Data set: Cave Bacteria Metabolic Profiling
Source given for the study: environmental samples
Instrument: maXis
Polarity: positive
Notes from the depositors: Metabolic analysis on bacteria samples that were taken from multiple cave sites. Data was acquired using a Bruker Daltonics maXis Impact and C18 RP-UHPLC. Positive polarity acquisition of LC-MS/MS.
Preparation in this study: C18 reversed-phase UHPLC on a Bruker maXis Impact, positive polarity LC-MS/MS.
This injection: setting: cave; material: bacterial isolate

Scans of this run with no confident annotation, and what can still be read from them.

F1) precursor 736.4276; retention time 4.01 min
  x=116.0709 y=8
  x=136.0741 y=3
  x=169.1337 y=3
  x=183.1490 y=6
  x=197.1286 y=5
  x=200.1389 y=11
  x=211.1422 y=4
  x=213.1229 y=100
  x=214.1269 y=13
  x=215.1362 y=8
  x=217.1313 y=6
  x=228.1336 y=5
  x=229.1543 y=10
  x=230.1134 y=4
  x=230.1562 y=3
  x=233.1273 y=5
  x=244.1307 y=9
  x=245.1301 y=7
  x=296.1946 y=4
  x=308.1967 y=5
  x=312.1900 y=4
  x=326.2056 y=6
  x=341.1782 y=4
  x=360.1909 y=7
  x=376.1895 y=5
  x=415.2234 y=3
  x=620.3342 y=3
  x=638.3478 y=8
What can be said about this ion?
By mass alone: 116.0709 C5H10NO2+.

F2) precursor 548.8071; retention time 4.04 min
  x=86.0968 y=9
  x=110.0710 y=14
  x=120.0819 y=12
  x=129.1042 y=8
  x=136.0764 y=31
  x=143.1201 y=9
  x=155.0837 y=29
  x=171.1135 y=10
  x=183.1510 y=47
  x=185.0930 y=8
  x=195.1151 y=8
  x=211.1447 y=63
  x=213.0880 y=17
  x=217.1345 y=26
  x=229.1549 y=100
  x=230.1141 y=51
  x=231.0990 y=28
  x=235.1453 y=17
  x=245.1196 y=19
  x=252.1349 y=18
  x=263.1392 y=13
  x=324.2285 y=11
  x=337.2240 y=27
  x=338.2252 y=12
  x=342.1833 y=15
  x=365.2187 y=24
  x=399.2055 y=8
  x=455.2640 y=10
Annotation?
By mass alone: 129.1042 C6H13N2O+, 86.0968 C5H12N+.

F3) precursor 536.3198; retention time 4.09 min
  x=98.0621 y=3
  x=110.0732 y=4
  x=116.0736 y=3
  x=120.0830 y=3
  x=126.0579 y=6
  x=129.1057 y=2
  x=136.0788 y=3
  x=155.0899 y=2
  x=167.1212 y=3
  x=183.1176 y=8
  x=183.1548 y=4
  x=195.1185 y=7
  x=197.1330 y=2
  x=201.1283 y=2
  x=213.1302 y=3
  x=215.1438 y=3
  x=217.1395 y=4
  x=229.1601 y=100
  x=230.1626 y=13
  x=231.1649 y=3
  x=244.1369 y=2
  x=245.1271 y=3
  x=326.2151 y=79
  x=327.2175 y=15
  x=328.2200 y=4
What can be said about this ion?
Tentative composition C25H42N7O6+. This spectrum alone may not be enough to confirm it. (p = 0.54).
Peaks:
  183.1176: C14H15+
  229.1601: C16H21O+

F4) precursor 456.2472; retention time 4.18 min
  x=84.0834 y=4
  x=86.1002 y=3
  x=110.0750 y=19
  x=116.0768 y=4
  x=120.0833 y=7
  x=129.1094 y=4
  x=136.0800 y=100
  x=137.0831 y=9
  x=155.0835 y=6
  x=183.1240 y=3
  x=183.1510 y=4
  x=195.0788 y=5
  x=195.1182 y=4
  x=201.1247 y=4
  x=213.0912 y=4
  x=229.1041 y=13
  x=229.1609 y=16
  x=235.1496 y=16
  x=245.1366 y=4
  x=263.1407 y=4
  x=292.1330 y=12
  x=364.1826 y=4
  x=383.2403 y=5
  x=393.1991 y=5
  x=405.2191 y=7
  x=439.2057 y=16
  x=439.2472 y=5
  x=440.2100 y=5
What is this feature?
Tentative composition C25H34N3O5+. Another ion of the same compound would help confirm this. Some main peaks are unassigned, so the spectrum may be mixed.

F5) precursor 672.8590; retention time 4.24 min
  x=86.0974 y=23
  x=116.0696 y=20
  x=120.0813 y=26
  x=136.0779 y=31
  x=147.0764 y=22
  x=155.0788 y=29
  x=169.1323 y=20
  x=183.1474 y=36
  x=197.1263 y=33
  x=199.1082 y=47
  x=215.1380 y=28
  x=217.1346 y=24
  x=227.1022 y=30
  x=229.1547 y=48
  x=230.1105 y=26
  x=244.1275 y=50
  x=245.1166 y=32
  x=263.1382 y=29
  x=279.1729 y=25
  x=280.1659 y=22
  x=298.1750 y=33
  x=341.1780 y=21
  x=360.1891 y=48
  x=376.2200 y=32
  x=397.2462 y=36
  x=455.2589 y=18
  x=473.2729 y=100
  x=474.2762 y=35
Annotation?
By mass alone: 116.0696 C5H10NO2+, 86.0974 C5H12N+. Possible markers: 86.0974 (leucine or isoleucine immonium).

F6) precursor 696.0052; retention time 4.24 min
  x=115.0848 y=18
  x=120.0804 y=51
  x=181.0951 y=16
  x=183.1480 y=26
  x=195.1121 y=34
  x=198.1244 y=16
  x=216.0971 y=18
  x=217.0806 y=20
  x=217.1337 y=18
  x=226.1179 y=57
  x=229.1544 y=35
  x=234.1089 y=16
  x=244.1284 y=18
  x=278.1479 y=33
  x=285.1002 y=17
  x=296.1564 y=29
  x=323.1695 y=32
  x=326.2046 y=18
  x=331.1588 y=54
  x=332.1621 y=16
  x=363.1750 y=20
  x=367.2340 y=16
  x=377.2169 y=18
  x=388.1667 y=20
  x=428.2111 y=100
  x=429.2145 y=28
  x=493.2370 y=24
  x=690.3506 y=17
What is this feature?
By mass alone: 115.0848 C5H11N2O+.

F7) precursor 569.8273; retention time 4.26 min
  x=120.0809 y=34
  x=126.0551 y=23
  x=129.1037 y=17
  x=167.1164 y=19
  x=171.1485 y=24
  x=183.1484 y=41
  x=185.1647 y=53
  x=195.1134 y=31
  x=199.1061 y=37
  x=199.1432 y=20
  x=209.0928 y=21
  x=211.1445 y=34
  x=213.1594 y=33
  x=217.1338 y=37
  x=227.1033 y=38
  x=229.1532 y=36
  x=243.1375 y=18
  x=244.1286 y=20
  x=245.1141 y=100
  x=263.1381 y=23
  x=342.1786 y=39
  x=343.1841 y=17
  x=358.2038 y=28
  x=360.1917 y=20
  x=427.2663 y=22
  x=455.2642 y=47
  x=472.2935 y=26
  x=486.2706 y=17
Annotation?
Not annotated.

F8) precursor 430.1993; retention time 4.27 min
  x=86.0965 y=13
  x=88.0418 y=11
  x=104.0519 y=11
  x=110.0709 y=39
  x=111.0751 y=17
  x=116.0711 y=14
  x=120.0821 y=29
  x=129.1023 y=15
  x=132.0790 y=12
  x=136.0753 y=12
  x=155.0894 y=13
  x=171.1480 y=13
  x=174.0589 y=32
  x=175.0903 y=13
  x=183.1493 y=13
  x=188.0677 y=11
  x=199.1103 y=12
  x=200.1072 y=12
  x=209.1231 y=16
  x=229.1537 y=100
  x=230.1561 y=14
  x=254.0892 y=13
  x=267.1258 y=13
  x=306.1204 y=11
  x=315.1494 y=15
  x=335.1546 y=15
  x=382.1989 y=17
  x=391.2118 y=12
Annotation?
Tentative composition C19H32N3O6S+. Class: Carboxylic acids and derivatives. This scan alone may not settle the call. (p = 0.71).
Peaks:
  86.0965: C5H12N+
  104.0519: C4H10NS+
  110.0709: C5H8N3+
  116.0711: C5H10NO2+
  120.0821: C8H10N+
  129.1023: C6H13N2O+
  136.0753: C8H10NO+
  155.0894: C9H15S+
  171.1480: C9H19N2O+
  174.0589: C7H12NO2S+
  175.0903: C7H15N2OS+
  183.1493: C10H19N2O+
  188.0677: C6H10N3O4+
  200.1072: C13H14NO+
  229.1537: C11H21N2O3+
  335.1546: C15H27O6S+ loss of C4H5N3
  382.1989: C18H28N3O6+ loss of CH4S

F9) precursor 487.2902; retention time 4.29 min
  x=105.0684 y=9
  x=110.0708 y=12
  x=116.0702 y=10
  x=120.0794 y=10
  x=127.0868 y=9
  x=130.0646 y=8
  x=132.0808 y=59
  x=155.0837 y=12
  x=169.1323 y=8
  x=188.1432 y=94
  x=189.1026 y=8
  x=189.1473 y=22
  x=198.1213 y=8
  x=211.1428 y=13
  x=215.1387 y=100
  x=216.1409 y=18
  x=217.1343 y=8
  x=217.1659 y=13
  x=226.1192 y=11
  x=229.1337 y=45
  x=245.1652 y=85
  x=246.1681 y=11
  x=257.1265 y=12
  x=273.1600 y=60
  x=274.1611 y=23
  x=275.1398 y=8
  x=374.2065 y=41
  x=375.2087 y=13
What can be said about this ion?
Ion C26H39N4O5+, likely [M+H]+ of C26H38N4O5; structure open. (p = 0.75).
Peaks:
  105.0684: C8H9+
  110.0708: C5H8N3+
  116.0702: C5H10NO2+
  120.0794: C8H10N+
  127.0868: C6H11N2O+
  130.0646: C9H8N+
  132.0808: C9H10N+
  169.1323: C9H17N2O+
  188.1432: C13H18N+
  189.1026: C11H13N2O+
  215.1387: C10H19N2O3+
  217.1343: C13H17N2O+
  217.1659: C9H21N4O2+
  226.1192: C10H16N3O3+
  229.1337: C14H17N2O+
  245.1652: C15H21N2O+
  273.1600: C16H21N2O2+
  275.1398: C15H19N2O3+
  374.2065: C20H28N3O4+ loss of C6H11NO

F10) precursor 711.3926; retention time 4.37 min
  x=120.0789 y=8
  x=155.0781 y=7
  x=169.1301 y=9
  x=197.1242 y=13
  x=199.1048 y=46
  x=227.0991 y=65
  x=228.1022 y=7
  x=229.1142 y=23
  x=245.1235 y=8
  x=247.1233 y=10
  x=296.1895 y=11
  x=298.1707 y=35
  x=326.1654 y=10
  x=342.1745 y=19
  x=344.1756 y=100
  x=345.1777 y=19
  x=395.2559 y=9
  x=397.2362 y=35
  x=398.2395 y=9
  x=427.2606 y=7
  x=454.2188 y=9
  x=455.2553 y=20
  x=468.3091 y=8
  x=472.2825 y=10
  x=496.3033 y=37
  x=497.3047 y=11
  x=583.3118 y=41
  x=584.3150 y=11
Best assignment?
No confident match or formula.

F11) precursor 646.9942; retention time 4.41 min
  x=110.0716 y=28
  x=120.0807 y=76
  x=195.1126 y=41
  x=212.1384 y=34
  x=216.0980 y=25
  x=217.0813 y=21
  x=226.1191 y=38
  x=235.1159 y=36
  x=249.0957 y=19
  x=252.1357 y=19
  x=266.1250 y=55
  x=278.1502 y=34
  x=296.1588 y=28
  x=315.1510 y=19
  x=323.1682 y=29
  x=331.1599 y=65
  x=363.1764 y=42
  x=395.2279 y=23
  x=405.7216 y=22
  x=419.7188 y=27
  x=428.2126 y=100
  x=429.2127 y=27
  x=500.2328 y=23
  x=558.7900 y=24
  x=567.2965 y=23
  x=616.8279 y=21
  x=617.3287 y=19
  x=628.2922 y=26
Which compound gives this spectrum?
Unknown.

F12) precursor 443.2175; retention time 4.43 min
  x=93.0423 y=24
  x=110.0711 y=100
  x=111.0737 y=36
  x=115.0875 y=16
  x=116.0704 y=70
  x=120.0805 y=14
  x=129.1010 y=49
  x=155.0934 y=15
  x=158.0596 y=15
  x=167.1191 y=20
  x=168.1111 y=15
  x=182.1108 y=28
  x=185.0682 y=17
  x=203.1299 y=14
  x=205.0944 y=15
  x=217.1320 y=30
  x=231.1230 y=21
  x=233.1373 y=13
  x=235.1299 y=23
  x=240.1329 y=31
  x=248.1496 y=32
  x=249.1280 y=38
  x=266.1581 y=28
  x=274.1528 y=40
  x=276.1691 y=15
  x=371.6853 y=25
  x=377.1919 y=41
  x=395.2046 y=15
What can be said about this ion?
Tentative formulas, best first: C24H31N2O6+, score 0.15. By mass alone: 116.0704 C5H10NO2+, 115.0875 C5H11N2O+.

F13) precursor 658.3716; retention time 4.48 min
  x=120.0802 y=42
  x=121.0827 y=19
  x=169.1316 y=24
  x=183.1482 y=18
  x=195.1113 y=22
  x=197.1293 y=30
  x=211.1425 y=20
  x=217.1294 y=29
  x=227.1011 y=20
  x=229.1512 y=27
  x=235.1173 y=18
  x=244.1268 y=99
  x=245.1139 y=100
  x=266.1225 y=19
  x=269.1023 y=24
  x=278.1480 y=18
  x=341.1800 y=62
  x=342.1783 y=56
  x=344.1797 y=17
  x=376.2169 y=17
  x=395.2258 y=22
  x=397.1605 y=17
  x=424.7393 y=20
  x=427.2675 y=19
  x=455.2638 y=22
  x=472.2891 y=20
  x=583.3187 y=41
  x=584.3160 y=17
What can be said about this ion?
No annotation.

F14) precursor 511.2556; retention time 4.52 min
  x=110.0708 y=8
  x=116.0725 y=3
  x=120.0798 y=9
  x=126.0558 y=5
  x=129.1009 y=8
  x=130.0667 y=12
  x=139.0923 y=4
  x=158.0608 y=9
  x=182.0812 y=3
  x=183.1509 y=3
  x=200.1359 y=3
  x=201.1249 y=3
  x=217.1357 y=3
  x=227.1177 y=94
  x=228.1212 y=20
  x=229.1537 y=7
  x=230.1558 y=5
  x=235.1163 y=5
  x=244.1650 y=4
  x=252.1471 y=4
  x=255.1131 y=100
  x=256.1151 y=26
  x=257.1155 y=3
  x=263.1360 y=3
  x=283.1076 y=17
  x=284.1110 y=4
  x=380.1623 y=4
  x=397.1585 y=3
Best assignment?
Ion C27H35N4O6+, likely [M+H]+ of C27H34N4O6; structure open. This scan alone may not settle the call. (p = 0.85).
Peaks:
  110.0708: C5H8N3+
  120.0798: C8H10N+
  126.0558: C6H8NO2+
  129.1009: C6H13N2O+
  130.0667: C9H8N+
  158.0608: C10H8NO+
  227.1177: C14H15N2O+
  229.1537: C11H21N2O3+
  230.1558: C15H20NO+
  235.1163: C10H19O6+
  244.1650: C11H22N3O3+
  255.1131: C15H15N2O2+
  283.1076: C16H15N2O3+

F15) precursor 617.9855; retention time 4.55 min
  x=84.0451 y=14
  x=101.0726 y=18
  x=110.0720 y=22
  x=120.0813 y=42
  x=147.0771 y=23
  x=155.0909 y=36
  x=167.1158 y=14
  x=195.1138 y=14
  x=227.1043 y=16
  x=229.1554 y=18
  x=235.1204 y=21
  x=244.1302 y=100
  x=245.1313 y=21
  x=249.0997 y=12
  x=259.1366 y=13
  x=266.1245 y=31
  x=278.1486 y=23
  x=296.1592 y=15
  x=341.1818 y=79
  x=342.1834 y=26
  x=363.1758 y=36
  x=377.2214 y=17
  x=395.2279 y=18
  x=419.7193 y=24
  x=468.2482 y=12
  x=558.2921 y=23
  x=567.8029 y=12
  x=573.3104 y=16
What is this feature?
By mass alone: 101.0726 C4H9N2O+, 84.0451 C4H6NO+.

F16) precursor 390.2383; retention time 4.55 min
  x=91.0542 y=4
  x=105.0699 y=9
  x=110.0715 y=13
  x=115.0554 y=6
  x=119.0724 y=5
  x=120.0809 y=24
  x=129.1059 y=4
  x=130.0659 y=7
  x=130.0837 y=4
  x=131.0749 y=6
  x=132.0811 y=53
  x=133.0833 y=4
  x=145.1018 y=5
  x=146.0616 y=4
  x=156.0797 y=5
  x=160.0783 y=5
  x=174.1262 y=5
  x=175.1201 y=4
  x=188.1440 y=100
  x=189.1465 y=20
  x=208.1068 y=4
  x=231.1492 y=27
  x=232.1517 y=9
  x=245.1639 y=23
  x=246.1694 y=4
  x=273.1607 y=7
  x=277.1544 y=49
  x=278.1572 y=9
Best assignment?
Tentative composition C21H32N3O4+. (p = 0.78).
Peaks:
  91.0542: C7H7+
  105.0699: C8H9+
  110.0715: C5H8N3+
  115.0554: C9H7+
  120.0809: C8H10N+
  130.0659: C9H8N+
  132.0811: C9H10N+
  145.1018: C11H13+
  156.0797: C11H10N+
  174.1262: C12H16N+
  188.1440: C13H18N+
  208.1068: C10H14N3O2+ loss of C11H18O2
  231.1492: C14H19N2O+ loss of C7H13NO3
  245.1639: C15H21N2O+ loss of C6H11NO3
  273.1607: C16H21N2O2+ loss of C5H11NO2
  277.1544: C15H21N2O3+ loss of C6H11NO

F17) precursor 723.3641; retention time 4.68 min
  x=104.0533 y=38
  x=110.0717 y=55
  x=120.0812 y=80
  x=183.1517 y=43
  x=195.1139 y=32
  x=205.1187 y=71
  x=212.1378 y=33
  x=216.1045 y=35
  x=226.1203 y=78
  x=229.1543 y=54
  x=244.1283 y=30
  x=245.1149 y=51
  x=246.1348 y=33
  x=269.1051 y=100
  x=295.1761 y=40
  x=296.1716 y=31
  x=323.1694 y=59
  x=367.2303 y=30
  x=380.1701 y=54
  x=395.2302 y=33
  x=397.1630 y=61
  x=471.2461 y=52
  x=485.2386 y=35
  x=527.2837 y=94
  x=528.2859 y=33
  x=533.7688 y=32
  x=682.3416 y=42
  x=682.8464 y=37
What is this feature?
No annotation.

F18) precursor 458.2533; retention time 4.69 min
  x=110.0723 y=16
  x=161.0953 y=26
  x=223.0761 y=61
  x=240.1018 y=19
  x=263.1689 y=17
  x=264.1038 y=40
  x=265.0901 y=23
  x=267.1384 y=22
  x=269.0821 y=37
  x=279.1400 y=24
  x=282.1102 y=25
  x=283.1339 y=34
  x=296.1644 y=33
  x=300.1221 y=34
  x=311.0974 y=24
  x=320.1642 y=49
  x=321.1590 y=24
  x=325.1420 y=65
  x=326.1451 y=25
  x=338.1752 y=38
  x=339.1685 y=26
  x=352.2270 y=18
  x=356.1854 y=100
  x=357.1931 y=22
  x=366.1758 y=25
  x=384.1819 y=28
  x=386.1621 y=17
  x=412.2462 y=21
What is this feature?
Ion C26H36NO6+, likely [M+H]+ of C26H35NO6; structure open. (p = 0.89).
Peaks:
  161.0953: C11H13O+
  223.0761: C15H11O2+
  240.1018: C15H14NO2+
  267.1384: C18H19O2+ loss of C8H17NO4
  269.0821: C16H13O4+ loss of C10H23NO2
  279.1400: C19H19O2+ loss of C7H17NO4
  283.1339: C18H19O3+ loss of C8H17NO3
  296.1644: C19H22NO2+ loss of C7H14O4
  300.1221: C17H18NO4+ loss of C9H18O2
  325.1420: C20H21O4+ loss of C6H15NO2
  338.1752: C21H24NO3+ loss of C5H12O3
  352.2270: C23H30NO2+ loss of C3H6O4
  356.1854: C21H26NO4+ loss of C5H10O2
  384.1819: C22H26NO5+ loss of C4H10O
  386.1621: C21H24NO6+ loss of C5H12
  412.2462: C25H34NO4+ loss of CH2O2

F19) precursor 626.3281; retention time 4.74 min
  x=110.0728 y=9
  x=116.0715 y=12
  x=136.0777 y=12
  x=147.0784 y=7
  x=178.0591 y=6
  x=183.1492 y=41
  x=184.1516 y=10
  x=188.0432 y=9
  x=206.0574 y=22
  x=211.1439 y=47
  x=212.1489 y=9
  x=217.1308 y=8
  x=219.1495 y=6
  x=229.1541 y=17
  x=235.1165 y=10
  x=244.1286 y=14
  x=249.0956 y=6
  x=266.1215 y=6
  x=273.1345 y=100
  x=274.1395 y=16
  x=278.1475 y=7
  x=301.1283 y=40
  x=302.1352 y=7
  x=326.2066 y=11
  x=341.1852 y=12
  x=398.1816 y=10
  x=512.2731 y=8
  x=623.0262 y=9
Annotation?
Ion C31H44N7O7+, likely [M+H]+ of C31H43N7O7; structure open. (p = 0.81).
Peaks:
  116.0715: C5H10NO2+
  136.0777: C8H10NO+
  183.1492: C10H19N2O+
  206.0574: C9H8N3O3+
  211.1439: C11H19N2O2+
  217.1308: C8H17N4O3+
  219.1495: C13H19N2O+
  229.1541: C11H21N2O3+
